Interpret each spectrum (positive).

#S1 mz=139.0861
139.0864 100 precursor
121.0758 32 C7H9N2+
109.0759 15 C6H9N2+
110.0803 6
126.0348 5
95.0597 4 C5H7N2+
136.0324 4
94.0494 4
94.0627 3
96.0665 3
116.9472 3
Identity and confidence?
Likely formula C7H10N2O ([M+H]+, ion C7H11N2O+). RT = 2.1 min.
Ranked candidates for C7H10N2O [M+H]+: 2-(3-methylpyrazin-2-yl)ethanol, Cc1nccnc1CCO, p=0.23; 2-(6-methylpyrazin-2-yl)ethanol, Cc1cncc(CCO)n1, p=0.21; 2-(5-methylpyrazin-2-yl)ethanol, Cc1cnc(CCO)cn1, p=0.05; 3-(2-methyl-1H-imidazol-5-yl)prop-2-en-1-ol, Cc1ncc(C=CCO)[nH]1, p=0.03; something else, p=0.48

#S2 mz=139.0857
139.0861 100 precursor
121.0754 43 C7H9N2+
109.0747 19 C6H9N2+
108.0679 8
130.0298 7
111.0461 7
121.0294 7
116.9307 6
120.0686 6
98.9545 5
96.9953 5
107.0590 4 C6H7N2+
122.0580 3
What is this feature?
Likely formula C7H10N2O ([M+H]+, ion C7H11N2O+). RT = 2.1 min.
Ranked candidates for C7H10N2O [M+H]+: 2-(6-methylpyrazin-2-yl)ethanol, Cc1cncc(CCO)n1, p=0.03; (5-cyclopropyl-1H-imidazol-2-yl)methanol, OCc1ncc(C2CC2)[nH]1, p=0.03; 3-(1H-imidazol-2-yl)but-3-en-1-ol, C=C(CCO)c1ncc[nH]1, p=0.03; 2-(2-methylidene-1H-pyrazin-3-yl)ethanol, C=C1NC=CN=C1CCO, p=0.03; 3-(2-methyl-1H-imidazol-5-yl)prop-2-en-1-ol, Cc1ncc(C=CCO)[nH]1, p=0.03; something else, p=0.85

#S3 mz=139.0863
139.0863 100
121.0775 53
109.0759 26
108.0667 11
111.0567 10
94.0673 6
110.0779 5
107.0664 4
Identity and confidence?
Ion formula probably C7H11N2O+. This scan alone may not settle the call. RT = 2.2 min

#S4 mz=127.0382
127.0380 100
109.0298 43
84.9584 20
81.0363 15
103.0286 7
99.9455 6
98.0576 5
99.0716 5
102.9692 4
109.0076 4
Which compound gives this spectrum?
Ion formula probably C6H7O3+. This scan alone may not settle the call. RT = 2.2 min

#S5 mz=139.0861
139.0869 100 precursor
121.0741 41 C7H9N2+
109.0764 22 C6H9N2+
108.0661 7
96.0675 6
96.0562 5
110.0872 5
80.0509 5 C5H6N+
127.0354 4
98.0615 4 C5H8NO+
108.0839 4
120.0708 4
98.9543 3
120.0422 3
76.9271 3
110.0591 3 C6H8NO+
121.0520 3
97.9935 2
Best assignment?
Likely formula C7H10N2O ([M+H]+, ion C7H11N2O+). RT = 2.2 min.
Ranked candidates for C7H10N2O [M+H]+: 2-(6-methylpyrazin-2-yl)ethanol, Cc1cncc(CCO)n1, p=0.03; (5-cyclopropyl-1H-imidazol-2-yl)methanol, OCc1ncc(C2CC2)[nH]1, p=0.03; 3-(1H-imidazol-2-yl)but-3-en-1-ol, C=C(CCO)c1ncc[nH]1, p=0.03; 2-(2-methylidene-1H-pyrazin-3-yl)ethanol, C=C1NC=CN=C1CCO, p=0.03; 3-(2-methyl-1H-imidazol-5-yl)prop-2-en-1-ol, Cc1ncc(C=CCO)[nH]1, p=0.03; something else, p=0.85

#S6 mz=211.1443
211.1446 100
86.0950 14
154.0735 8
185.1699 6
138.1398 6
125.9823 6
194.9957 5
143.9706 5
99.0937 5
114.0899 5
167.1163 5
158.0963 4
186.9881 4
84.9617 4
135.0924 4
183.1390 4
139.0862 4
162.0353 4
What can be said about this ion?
The ion is C11H19N2O2+. This scan alone may not settle the call. RT = 2.2 min

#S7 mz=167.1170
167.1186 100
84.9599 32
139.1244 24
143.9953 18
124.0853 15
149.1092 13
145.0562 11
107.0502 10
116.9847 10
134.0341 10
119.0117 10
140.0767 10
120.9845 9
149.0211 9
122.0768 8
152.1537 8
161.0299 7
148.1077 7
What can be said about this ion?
Ion formula probably C9H15N2O+. This scan alone may not settle the call. RT = 2.2 min

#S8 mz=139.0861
139.0858 100 precursor
121.0767 52 C7H9N2+
109.0745 22 C6H9N2+
122.0789 15
110.0862 6
82.0624 5
108.0660 5
111.0520 5
93.0578 4
122.9771 3
What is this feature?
Likely formula C7H10N2O ([M+H]+, ion C7H11N2O+). This scan alone may not settle the call. RT = 2.2 min

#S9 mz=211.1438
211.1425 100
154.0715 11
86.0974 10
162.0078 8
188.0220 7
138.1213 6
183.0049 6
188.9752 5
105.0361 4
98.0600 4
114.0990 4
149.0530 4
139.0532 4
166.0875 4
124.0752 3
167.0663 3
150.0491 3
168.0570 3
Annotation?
Ion formula probably C11H19N2O2+. This scan alone may not settle the call. RT = 2.2 min

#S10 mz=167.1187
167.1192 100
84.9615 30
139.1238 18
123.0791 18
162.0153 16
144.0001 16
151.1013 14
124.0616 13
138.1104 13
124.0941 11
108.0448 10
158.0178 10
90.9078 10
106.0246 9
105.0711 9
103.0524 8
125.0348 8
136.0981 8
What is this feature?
The ion is C9H15N2O+. This scan alone may not settle the call. RT = 2.3 min

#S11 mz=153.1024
153.1025 100 precursor
135.0927 50 C8H11N2+
123.0831 9
103.0034 7
128.0204 7
124.0941 7
117.0890 6
78.0031 5
107.0584 5
81.0496 4
120.0656 4
96.9928 4
105.0185 3
142.9666 3
Best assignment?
Ion formula probably C8H13N2O+. RT = 2.3 min.
Ranked candidates for C8H12N2O [M+H]+: 2-ethyl-1,4,5,6-tetrahydrocyclopenta[d]imidazol-4-ol, CCc1nc2c([nH]1)CCC2O, p=0.09; CC1Cc2cc(CO)nn2C1, p=0.07; CCc1nc(C)cnc1CO (in silico), p=0.04; something else, p=0.80

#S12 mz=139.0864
139.0872 100 precursor
121.0759 34 C7H9N2+
109.0765 23 C6H9N2+
110.0866 4
120.0322 4
84.0836 3
123.1186 3
116.0347 3
120.0666 2
108.0641 2
What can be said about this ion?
Likely formula C7H10N2O ([M+H]+, ion C7H11N2O+). RT = 2.3 min.
Ranked candidates for C7H10N2O [M+H]+: 2-(3-methylpyrazin-2-yl)ethanol, Cc1nccnc1CCO, p=0.23; 2-(6-methylpyrazin-2-yl)ethanol, Cc1cncc(CCO)n1, p=0.21; 2-(5-methylpyrazin-2-yl)ethanol, Cc1cnc(CCO)cn1, p=0.05; 3-(2-methyl-1H-imidazol-5-yl)prop-2-en-1-ol, Cc1ncc(C=CCO)[nH]1, p=0.03; something else, p=0.48

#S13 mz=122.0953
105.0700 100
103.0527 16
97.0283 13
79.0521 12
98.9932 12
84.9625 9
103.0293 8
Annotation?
Candidate ion formulas, none certain: C8H12N+, score 0.42. RT = 2.3 min

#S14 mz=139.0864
139.0848 100 precursor
121.0768 54 C7H9N2+
109.0751 25 C6H9N2+
122.0851 9
122.0633 8
93.0413 6
96.0713 6
97.0425 6
80.9460 6
110.0803 6
80.0395 5
123.0526 4
95.0487 4 C6H7O+
92.0618 4
120.9662 4
What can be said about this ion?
Likely formula C7H10N2O ([M+H]+, ion C7H11N2O+). This scan alone may not settle the call. RT = 2.3 min

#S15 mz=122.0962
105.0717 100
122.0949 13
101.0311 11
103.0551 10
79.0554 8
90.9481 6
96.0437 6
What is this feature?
Ion formula probably C8H12N+. This scan alone may not settle the call. RT = 2.3 min

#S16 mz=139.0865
139.0862 100 precursor
121.0765 42 C7H9N2+
109.0754 18 C6H9N2+
96.0695 8
110.0680 5
108.0663 4
120.0418 4
116.9696 4
99.9494 3
113.0238 3
94.0278 3 C5H4NO+
79.0215 3
122.0332 3
114.0155 2
88.9527 2
122.0608 2 C7H8NO+
122.0738 2
95.0607 2
What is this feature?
Likely formula C7H10N2O ([M+H]+, ion C7H11N2O+). RT = 2.3 min.
Ranked candidates for C7H10N2O [M+H]+: 2-(3-methylpyrazin-2-yl)ethanol, Cc1nccnc1CCO, p=0.22; 2-(6-methylpyrazin-2-yl)ethanol, Cc1cncc(CCO)n1, p=0.21; 2-(5-methylpyrazin-2-yl)ethanol, Cc1cnc(CCO)cn1, p=0.05; 3-(2-methyl-1H-imidazol-5-yl)prop-2-en-1-ol, Cc1ncc(C=CCO)[nH]1, p=0.03; something else, p=0.49

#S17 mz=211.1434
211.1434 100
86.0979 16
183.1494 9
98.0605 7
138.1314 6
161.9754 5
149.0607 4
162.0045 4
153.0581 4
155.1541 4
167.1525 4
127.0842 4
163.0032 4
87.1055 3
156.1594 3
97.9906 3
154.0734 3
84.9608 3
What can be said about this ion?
[M+H]+ of C11H18N2O2; a weak lead is Cyclo(proline-leucine), CC(C)CC1NC(=O)C2CCCN2C1=O or something close to it. RT = 2.4 min

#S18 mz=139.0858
139.0856 100 precursor
121.0757 45 C7H9N2+
109.0761 20 C6H9N2+
108.0692 9
110.0672 4
80.9475 3
115.9959 2
95.0863 2
109.0259 2
81.0283 2
81.0440 2 C4H5N2+
107.0547 2
129.9821 2
131.9912 2
97.9601 2
99.0420 2
95.0353 2
113.0151 2
Which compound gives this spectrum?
Likely formula C7H10N2O ([M+H]+, ion C7H11N2O+). RT = 2.4 min.
Ranked candidates for C7H10N2O [M+H]+: 2-(6-methylpyrazin-2-yl)ethanol, Cc1cncc(CCO)n1, p=0.03; (5-cyclopropyl-1H-imidazol-2-yl)methanol, OCc1ncc(C2CC2)[nH]1, p=0.03; 3-(1H-imidazol-2-yl)but-3-en-1-ol, C=C(CCO)c1ncc[nH]1, p=0.03; 2-(2-methylidene-1H-pyrazin-3-yl)ethanol, C=C1NC=CN=C1CCO, p=0.03; 3-(2-methyl-1H-imidazol-5-yl)prop-2-en-1-ol, Cc1ncc(C=CCO)[nH]1, p=0.03; something else, p=0.85

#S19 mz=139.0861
139.0862 100 precursor
121.0757 60 C7H9N2+
109.0750 19 C6H9N2+
122.0806 7
81.0464 6
96.0707 5
123.0646 4
110.0847 4
81.0168 4
97.9908 4
132.9814 4
108.0657 3
121.0244 3
Identity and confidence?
Likely formula C7H10N2O ([M+H]+, ion C7H11N2O+). This scan alone may not settle the call. RT = 2.4 min.
Ranked candidates for C7H10N2O [M+H]+: 2-(6-methylpyrazin-2-yl)ethanol, Cc1cncc(CCO)n1, p=0.05; (5-cyclopropyl-1H-imidazol-2-yl)methanol, OCc1ncc(C2CC2)[nH]1, p=0.04; 3-(1H-imidazol-2-yl)but-3-en-1-ol, C=C(CCO)c1ncc[nH]1, p=0.03; 2-(2-methylidene-1H-pyrazin-3-yl)ethanol, C=C1NC=CN=C1CCO, p=0.03; 3-(2-methyl-1H-imidazol-5-yl)prop-2-en-1-ol, Cc1ncc(C=CCO)[nH]1, p=0.03; something else, p=0.82

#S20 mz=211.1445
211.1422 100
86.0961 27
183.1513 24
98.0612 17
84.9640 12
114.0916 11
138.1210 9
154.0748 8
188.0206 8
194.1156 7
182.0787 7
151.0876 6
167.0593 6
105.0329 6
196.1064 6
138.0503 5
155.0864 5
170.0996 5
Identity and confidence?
[M+H]+ of C11H18N2O2; a weak lead is Cyclo(proline-leucine), CC(C)CC1NC(=O)C2CCCN2C1=O or something close to it. RT = 2.4 min

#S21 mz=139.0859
139.0871 100 precursor
121.0754 31 C7H9N2+
109.0755 12 C6H9N2+
122.0806 10
108.0688 6
111.0549 4 C5H7N2O+
126.0343 3
120.0420 3
96.0707 2
110.0779 2
112.0745 2 C6H10NO+
94.0642 2 C6H8N+
81.0338 2 C5H5O+
116.0366 2
119.0594 2
93.0427 2
115.9690 1
94.0406 1
Annotation?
Likely formula C7H10N2O ([M+H]+, ion C7H11N2O+). RT = 2.4 min.
Ranked candidates for C7H10N2O [M+H]+: 2-(3-methylpyrazin-2-yl)ethanol, Cc1nccnc1CCO, p=0.23; 2-(6-methylpyrazin-2-yl)ethanol, Cc1cncc(CCO)n1, p=0.21; 2-(5-methylpyrazin-2-yl)ethanol, Cc1cnc(CCO)cn1, p=0.05; 3-(2-methyl-1H-imidazol-5-yl)prop-2-en-1-ol, Cc1ncc(C=CCO)[nH]1, p=0.03; something else, p=0.48

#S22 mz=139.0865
139.0865 100 precursor
121.0747 69 C7H9N2+
135.0064 5
126.9564 4
96.0691 4
109.0760 4 C6H9N2+
95.0790 4
110.0778 2
80.0456 2
What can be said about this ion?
Ion formula probably C7H11N2O+. RT = 2.5 min

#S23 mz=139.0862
139.0861 100 precursor
121.0766 45 C7H9N2+
109.0752 20 C6H9N2+
122.0774 9
123.0063 4
113.9624 4
107.0678 4
121.0281 4
122.0141 4
122.0626 4
94.0677 3
Best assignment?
Likely formula C7H10N2O ([M+H]+, ion C7H11N2O+). This scan alone may not settle the call. RT = 2.5 min

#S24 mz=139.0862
139.0858 100 precursor
121.0756 38 C7H9N2+
109.0751 16 C6H9N2+
110.0755 3
94.0631 3
120.0833 3
95.0313 3
127.0309 2
111.0217 2
123.0328 2
94.0276 2 C5H4NO+
114.9748 2
98.0951 2
95.0485 2 C6H7O+
107.0592 2 C6H7N2+
125.9873 2
122.0550 1
115.9432 1
Best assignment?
Likely formula C7H10N2O ([M+H]+, ion C7H11N2O+). This scan alone may not settle the call. RT = 2.5 min

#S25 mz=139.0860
139.0856 100 precursor
121.0742 42 C7H9N2+
108.0695 12
109.0744 10 C6H9N2+
95.0560 8
122.0809 7
98.0439 5
80.0501 5 C5H6N+
110.0809 5
98.0577 4
92.0550 4
103.0398 4
Identity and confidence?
Likely formula C7H10N2O ([M+H]+, ion C7H11N2O+). RT = 2.5 min.
Ranked candidates for C7H10N2O [M+H]+: 2-(3-methylpyrazin-2-yl)ethanol, Cc1nccnc1CCO, p=0.22; 2-(6-methylpyrazin-2-yl)ethanol, Cc1cncc(CCO)n1, p=0.21; 2-(5-methylpyrazin-2-yl)ethanol, Cc1cnc(CCO)cn1, p=0.05; 3-(2-methyl-1H-imidazol-5-yl)prop-2-en-1-ol, Cc1ncc(C=CCO)[nH]1, p=0.03; something else, p=0.49

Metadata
Acquired on: maXis 4G
Study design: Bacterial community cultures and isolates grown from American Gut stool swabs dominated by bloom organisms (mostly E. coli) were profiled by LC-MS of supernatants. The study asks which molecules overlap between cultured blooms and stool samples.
Run type: blank
Title: AMG Bloom Attack
